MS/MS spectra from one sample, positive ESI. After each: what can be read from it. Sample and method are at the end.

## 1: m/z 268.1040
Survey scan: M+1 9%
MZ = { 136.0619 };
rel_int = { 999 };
annotation = ["C5H6N5+ (C5H8O4 lost)"]
-> Ion formula C10H14N5O4+; adduct and structure open. This scan alone may not settle the call. Elutes at 18.8 min. Energy setting: 40.
Structure candidates for C10H13N5O4 [M+H]+, most likely first: 0.25 Adenosine, Nc1ncnc2c1ncn2C1OC(CO)C(O)C1O | 0.05 2-(hydroxymethyl)-5-(2-imino-1H-purin-9-yl)oxolane-3,4-diol, N=c1nc2c(c[nH]1)ncn2C1OC(CO)C(O)C1O | 0.70 not listed

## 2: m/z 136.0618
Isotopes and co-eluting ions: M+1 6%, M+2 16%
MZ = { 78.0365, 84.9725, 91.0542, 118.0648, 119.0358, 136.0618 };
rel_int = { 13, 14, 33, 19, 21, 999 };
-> Best ion formula, uncertain: C5H6N5+. May be an in-source fragment. Elutes at 18.8 min. Energy setting: 40.

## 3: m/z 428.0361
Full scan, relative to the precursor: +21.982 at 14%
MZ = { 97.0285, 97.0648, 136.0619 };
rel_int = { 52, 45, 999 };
annotation = ["C5H5O2+", "", "C5H6N5+ protonated adenine"]
-> [M+H]+ of C10H15N5O10P2, probably Adenosine 5'-diphosphate, Nc1ncnc2c1ncn2C1OC(COP(=O)(O)OP(=O)(O)O)C(O)C1O. Elutes at 18.8 min. Energy setting: 40.
Structure candidates for C10H15N5O10P2 [M+H]+, most likely first: 0.76 Adenosine 5'-diphosphate, Nc1ncnc2c1ncn2C1OC(COP(=O)(O)OP(=O)(O)O)C(O)C1O | 0.05 Adenosine 3',5'-diphosphate, Nc1ncnc2c1ncn2C1OC(COP(=O)(O)O)C(OP(=O)(O)O)C1O | 0.19 not listed

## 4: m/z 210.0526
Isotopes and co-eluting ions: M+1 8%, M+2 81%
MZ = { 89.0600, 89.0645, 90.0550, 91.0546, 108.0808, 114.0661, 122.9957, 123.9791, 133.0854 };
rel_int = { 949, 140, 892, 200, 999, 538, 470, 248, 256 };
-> Small ions: 114.0661 C4H8N3O+, 91.0546 C7H7+, 90.0550 C3H8NO2+, 89.0600 C4H9O2+. Possible markers: 91.0546 (benzyl or tropylium), 89.0600 (polyethylene glycol unit). Formula candidates: C7H13ClNO4+ (71% of fragment height). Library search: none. Elutes at 18.9 min. Energy setting: 40.

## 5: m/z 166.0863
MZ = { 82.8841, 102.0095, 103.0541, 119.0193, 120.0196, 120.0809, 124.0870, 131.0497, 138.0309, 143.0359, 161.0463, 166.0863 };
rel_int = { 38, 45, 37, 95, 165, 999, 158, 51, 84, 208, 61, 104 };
annotation = ["", "", "", "", "", "C8H10N+ (CH2O2 lost)", "", "C9H7O+ (H2O + NH3 lost)", "", "", "", "precursor"]
-> [M+H]+ of C9H11NO2; best candidate, uncertain: Phenylalanine, NC(Cc1ccccc1)C(=O)O. The spectrum may be mixed. Elutes at 18.9 min. Energy setting: 40.
Structure candidates for C9H11NO2 [M+H]+, most likely first: 0.58 Phenylalanine, NC(Cc1ccccc1)C(=O)O | 0.42 not listed

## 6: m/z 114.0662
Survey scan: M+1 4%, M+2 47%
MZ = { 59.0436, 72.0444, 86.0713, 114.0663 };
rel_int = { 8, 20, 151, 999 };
annotation = ["", "C3H6NO+ (CH2N2 lost)", "C3H8N3+ (CO lost)", "precursor"]
-> Likely formula C4H7N3O ([M+H]+, ion C4H8N3O+). Elutes at 19.0 min. Energy setting: 40.
Structure candidates for C4H7N3O [M+H]+, most likely first: 0.27 Creatinine, CN1CC(=O)NC1=N | 0.03 3-amino-5-methyl-1H-imidazol-2-one, Cc1cn(N)c(=O)[nH]1 | 0.70 not listed

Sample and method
Organism or sample type: Mus musculus
Instrument: Thermo Q Exactive Plus Orbitrap
Genotype: wild type
Time: 16 hours
Material: bone marrow-derived macrophages
Treatment: IL-4
Dose: 20 ng/mL
This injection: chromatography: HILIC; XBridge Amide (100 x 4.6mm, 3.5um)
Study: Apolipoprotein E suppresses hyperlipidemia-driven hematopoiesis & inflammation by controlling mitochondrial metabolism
